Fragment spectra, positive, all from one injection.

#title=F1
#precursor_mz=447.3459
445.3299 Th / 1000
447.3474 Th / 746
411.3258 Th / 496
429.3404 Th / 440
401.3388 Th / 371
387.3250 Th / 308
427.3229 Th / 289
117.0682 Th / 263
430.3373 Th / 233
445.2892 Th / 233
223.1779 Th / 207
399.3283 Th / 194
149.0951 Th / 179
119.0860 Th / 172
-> The ion is C28H47O4+. This scan alone may not settle the call. Retention 10.3 min.

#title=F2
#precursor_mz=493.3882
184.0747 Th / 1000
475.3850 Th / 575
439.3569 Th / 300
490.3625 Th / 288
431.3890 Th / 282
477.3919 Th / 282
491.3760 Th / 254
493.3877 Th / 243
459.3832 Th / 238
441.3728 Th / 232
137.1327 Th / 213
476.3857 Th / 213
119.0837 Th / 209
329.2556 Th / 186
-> Precursor loses 3 H2O to 439.3569. Small ions: 137.1327 C10H17+. Retention 10.5 min.

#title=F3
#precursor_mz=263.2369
263.2364 Th / 1000 <C18H31O+ (precursor)>
245.2256 Th / 359 <C18H29+ (H2O lost)>
109.1015 Th / 246 <C8H13+>
81.0703 Th / 218 <C6H9+>
133.1011 Th / 214 <C10H13+>
95.0841 Th / 188
147.1172 Th / 159 <C11H15+>
123.1174 Th / 154 <C9H15+>
246.2330 Th / 114
121.1013 Th / 107 <C9H13+>
189.1656 Th / 106
135.1138 Th / 104
175.1493 Th / 98 <C13H19+ (C5H12O lost)>
96.0907 Th / 73
-> Likely formula C18H32O2 ([M+H-H2O]+, ion C18H31O+). Retention 10.1 min.

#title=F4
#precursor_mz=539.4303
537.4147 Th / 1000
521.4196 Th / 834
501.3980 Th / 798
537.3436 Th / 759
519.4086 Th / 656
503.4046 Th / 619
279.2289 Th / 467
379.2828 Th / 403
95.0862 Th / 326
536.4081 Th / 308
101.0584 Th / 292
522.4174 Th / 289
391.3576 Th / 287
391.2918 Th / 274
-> Tentative composition C32H59O6+. This scan alone may not settle the call. Retention 10.3 min.

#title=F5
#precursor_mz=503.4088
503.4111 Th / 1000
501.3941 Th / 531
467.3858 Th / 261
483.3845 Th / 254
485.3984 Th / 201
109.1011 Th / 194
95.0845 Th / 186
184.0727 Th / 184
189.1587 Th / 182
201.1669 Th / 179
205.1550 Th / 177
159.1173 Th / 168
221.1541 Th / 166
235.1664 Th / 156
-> Precursor loses H2O to 485.3984. Small ions: 159.1173 C12H15+, 109.1011 C8H13+. Retention 10.6 min.

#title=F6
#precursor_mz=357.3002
265.2550 Th / 1000
247.2432 Th / 453 <C18H31+>
339.2900 Th / 304 <C21H39O3+ (H2O lost)>
149.1336 Th / 260 <C11H17+>
97.1009 Th / 176 <C7H13+>
266.2630 Th / 132
118.0870 Th / 129
95.0854 Th / 119 <C7H11+>
121.1011 Th / 119 <C9H13+>
357.3003 Th / 106 <C21H41O4+ (precursor)>
86.0993 Th / 90
184.0737 Th / 88
340.2882 Th / 81
355.2405 Th / 81
-> The ion is C21H41O4+. Retention 10.1 min.

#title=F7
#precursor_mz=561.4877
559.3976 Th / 1000
263.2374 Th / 728 <C18H31O+>
561.4888 Th / 473 <C36H65O4+ (precursor)>
245.2273 Th / 421 <C18H29+>
97.1011 Th / 295 <C7H13+>
111.1175 Th / 251 <C8H15+>
558.3837 Th / 233
83.0855 Th / 211 <C6H11+>
264.2424 Th / 201
104.1073 Th / 165
281.2477 Th / 158 <C18H33O2+>
125.1321 Th / 146 <C9H17+>
179.1447 Th / 134
339.2518 Th / 122
-> The ion is C36H65O4+. Retention 10.1 min.

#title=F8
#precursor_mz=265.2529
265.2542 Th / 1000 <C18H33O+ (precursor)>
247.2428 Th / 309 <C18H31+ (H2O lost)>
83.0864 Th / 186 <C6H11+>
95.0864 Th / 146 <C7H11+>
81.0700 Th / 137 <C6H9+>
121.1006 Th / 124 <C9H13+>
109.1009 Th / 116 <C8H13+>
248.2472 Th / 84
135.1156 Th / 78
149.1336 Th / 66 <C11H17+>
137.1339 Th / 63
93.0702 Th / 56 <C7H9+>
191.1816 Th / 54
99.0815 Th / 47 <C6H11O+>
-> Likely formula C18H34O2 ([M+H-H2O]+, ion C18H33O+). Likely class: Fatty Acyls. Retention 10.7 min.

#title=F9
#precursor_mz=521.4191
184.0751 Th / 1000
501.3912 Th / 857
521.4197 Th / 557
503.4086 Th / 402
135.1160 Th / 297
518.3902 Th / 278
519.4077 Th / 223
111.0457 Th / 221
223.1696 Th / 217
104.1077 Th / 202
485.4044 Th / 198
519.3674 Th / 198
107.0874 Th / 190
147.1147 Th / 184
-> Precursor loses H2O to 503.4086. Small ions: 104.1077 C5H14NO+. Retention 10.4 min.

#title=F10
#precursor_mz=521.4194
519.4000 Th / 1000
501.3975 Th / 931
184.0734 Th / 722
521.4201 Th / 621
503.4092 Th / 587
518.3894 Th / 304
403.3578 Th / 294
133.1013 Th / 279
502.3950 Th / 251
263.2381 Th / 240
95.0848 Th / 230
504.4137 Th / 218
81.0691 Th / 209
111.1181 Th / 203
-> Precursor loses H2O to 503.4092. Small ions: 133.1013 C10H13+. Retention 10.7 min.

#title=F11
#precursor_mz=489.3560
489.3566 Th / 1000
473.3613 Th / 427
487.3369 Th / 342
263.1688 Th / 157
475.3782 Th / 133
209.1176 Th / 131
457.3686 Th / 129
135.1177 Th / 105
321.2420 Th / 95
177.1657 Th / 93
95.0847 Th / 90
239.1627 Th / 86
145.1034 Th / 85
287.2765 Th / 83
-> Tentative composition C28H50NaO5+. This ion alone may not settle the call. Retention 10.4 min.

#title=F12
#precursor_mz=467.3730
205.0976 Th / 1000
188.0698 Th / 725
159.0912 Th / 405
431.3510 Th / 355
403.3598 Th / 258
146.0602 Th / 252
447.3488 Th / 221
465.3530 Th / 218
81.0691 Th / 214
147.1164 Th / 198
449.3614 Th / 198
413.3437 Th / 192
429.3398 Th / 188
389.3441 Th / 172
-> Tentative composition C28H51O5+. This scan alone may not settle the call. Retention 10.3 min.

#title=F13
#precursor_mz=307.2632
307.2627 Th / 1000 <C20H35O2+ (precursor)>
95.0861 Th / 792 <C7H11+>
81.0704 Th / 656 <C6H9+>
109.1013 Th / 596 <C8H13+>
123.1173 Th / 480 <C9H15+>
223.1702 Th / 228 <C14H23O2+ (C6H12 lost)>
137.1332 Th / 217 <C10H17+>
237.1815 Th / 207
271.2502 Th / 199
135.1144 Th / 181
173.1289 Th / 161
83.0873 Th / 143
201.1678 Th / 138
177.1268 Th / 134 <C12H17O+>
-> Likely formula C20H34O2 ([M+H]+, ion C20H35O2+). Retention 10.4 min.

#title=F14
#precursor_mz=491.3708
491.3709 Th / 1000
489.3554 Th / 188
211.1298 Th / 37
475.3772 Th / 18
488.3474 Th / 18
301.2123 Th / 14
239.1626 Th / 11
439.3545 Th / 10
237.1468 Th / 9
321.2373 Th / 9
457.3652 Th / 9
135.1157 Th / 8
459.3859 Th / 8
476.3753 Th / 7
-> Tentative composition C28H52NaO5+. Retention 10.6 min.

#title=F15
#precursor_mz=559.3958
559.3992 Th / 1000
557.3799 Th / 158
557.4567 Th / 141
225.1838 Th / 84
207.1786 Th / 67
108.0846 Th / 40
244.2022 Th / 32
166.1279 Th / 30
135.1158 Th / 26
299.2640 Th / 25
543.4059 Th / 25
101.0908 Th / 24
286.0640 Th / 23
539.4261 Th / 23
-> Tentative composition C32H56NaO6+. This ion alone may not settle the call. Retention 10.3 min.

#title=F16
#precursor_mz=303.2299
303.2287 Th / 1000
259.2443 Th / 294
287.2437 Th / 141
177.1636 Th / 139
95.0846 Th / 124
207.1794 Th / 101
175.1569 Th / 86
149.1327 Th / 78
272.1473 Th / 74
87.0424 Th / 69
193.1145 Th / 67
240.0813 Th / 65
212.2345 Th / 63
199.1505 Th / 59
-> Tentative composition C18H32NaO2+. This scan alone may not settle the call. Retention 10.1 min.

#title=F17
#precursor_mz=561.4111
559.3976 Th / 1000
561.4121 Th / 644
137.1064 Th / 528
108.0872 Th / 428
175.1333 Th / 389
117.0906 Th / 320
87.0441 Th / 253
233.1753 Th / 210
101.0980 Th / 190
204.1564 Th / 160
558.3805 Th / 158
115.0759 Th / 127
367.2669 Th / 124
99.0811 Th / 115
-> Tentative composition C32H58NaO6+. This ion alone may not settle the call. Retention 10.2 min.

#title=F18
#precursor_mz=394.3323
132.1019 Th / 1000 <C6H14NO2+>
86.0966 Th / 575 <C5H12N+>
394.3359 Th / 220 <C24H44NO3+ (precursor)>
89.0599 Th / 82
245.2193 Th / 74
348.3256 Th / 63 <C23H42NO+ (CH2O2 lost)>
184.0782 Th / 58
81.0690 Th / 52 <C6H9+>
97.1028 Th / 48
319.1860 Th / 47
337.2069 Th / 45
133.0830 Th / 45
134.0918 Th / 43
374.2588 Th / 43
-> Tentatively the lipid FA 18:2 amide of leucine (C24H43NO3, [M+H]+). This scan alone may not settle the call. Retention 10.1 min.

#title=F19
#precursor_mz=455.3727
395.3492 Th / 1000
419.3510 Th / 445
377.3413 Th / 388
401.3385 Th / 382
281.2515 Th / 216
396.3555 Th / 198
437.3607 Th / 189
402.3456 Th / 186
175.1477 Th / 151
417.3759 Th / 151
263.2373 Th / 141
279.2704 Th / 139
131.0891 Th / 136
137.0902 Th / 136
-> Tentative composition C27H51O5+. This scan alone may not settle the call. Retention 10.3 min.

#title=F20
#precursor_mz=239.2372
85.1008 Th / 1000 <C6H13+>
109.1014 Th / 778 <C8H13+>
95.0858 Th / 765 <C7H11+>
81.0691 Th / 731 <C6H9+>
83.0857 Th / 646 <C6H11+>
239.2369 Th / 554 <C16H31O+ (precursor)>
97.1037 Th / 304
99.1174 Th / 300 <C7H15+>
123.1172 Th / 265 <C9H15+>
137.1306 Th / 161
115.9666 Th / 106
204.1371 Th / 98
190.9949 Th / 93
178.1234 Th / 89
-> The ion is C16H31O+. Likely class: Fatty Acyls. This scan alone may not settle the call. Retention 10.5 min.
Chance of each structure for C16H32O2 [M+H-H2O]+: Palmitic acid, CCCCCCCCCCCCCCCC(=O)O, p=0.47 | 2,3-dimethyltetradecanoic acid, CCCCCCCCCCCC(C)C(C)C(=O)O, p=0.05 | other, p=0.48

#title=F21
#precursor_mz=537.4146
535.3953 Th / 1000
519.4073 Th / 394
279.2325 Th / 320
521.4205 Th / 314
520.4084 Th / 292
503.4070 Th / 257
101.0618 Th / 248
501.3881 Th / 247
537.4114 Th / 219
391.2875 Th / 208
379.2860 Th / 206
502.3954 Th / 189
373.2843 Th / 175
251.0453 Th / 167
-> Tentative composition C32H57O6+. This scan alone may not settle the call. Retention 10.3 min.

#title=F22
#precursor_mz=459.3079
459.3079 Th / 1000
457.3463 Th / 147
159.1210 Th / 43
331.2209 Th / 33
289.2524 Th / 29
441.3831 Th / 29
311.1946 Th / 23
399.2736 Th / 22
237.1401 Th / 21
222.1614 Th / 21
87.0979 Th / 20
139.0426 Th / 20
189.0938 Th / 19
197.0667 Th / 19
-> Not annotated. Retention 10.2 min.

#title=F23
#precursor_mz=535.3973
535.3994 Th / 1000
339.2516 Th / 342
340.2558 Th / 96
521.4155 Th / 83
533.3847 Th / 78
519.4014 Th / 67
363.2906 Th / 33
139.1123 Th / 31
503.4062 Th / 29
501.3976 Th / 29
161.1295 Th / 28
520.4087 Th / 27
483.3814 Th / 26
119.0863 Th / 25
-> Tentative composition C32H55O6+. This scan alone may not settle the call. Retention 10.4 min.

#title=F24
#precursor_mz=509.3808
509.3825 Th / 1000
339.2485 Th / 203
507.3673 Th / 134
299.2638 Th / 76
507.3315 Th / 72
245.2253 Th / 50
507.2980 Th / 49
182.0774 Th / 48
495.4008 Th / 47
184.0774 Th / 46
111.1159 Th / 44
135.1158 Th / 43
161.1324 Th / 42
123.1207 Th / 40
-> Tentative composition C28H54NaO6+. This ion alone may not settle the call. Retention 10.3 min.

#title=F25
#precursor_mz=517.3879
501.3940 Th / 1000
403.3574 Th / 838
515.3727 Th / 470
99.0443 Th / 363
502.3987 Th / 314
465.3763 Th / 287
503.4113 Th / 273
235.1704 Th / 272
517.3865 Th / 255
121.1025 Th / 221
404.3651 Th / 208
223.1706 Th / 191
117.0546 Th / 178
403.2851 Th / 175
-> The ion is C32H53O5+. This scan alone may not settle the call. Retention 10.7 min.

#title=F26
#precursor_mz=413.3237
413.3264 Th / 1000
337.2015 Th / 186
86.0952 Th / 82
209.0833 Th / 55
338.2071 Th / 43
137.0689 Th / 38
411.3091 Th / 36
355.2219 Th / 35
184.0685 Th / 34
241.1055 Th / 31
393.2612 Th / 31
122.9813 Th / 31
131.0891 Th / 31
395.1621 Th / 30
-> Not annotated. Retention 10.2 min.

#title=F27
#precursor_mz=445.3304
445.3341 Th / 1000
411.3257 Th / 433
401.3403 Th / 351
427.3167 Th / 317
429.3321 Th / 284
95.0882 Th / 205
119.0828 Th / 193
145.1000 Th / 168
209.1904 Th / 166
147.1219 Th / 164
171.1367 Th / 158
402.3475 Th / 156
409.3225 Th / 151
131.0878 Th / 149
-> Tentative composition C28H45O4+. This scan alone may not settle the call. Retention 10.3 min.

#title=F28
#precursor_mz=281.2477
263.2366 Th / 1000 <C18H31O+ (H2O lost)>
97.1012 Th / 833 <C7H13+>
83.0853 Th / 783 <C6H11+>
245.2259 Th / 740 <C18H29+ (2 H2O lost)>
111.1171 Th / 549 <C8H15+>
193.1599 Th / 315
147.1171 Th / 302 <C11H15+>
281.2488 Th / 297 <C18H33O2+ (precursor)>
264.2416 Th / 292
81.0697 Th / 248 <C6H9+>
135.1156 Th / 229
95.0853 Th / 218 <C7H11+>
165.1268 Th / 218 <C11H17O+>
221.2282 Th / 213
-> Likely formula C18H32O2 ([M+H]+, ion C18H33O2+). Retention 10.1 min.

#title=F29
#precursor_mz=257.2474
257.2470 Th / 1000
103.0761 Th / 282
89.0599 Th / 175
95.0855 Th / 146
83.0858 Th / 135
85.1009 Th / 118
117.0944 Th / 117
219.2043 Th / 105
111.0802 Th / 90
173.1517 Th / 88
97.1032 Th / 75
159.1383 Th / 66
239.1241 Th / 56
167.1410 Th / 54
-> The ion is C16H33O2+. Retention 10.5 min.

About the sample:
Organism or sample type: Homo sapiens
Mass spectrometer: maXis 4G
Preparation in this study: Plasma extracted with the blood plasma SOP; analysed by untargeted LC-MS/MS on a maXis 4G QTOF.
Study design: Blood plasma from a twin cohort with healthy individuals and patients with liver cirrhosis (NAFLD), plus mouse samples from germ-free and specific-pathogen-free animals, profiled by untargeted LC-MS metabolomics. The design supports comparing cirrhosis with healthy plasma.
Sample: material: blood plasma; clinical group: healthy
Data set: Nobel twin study blood plasma
Repository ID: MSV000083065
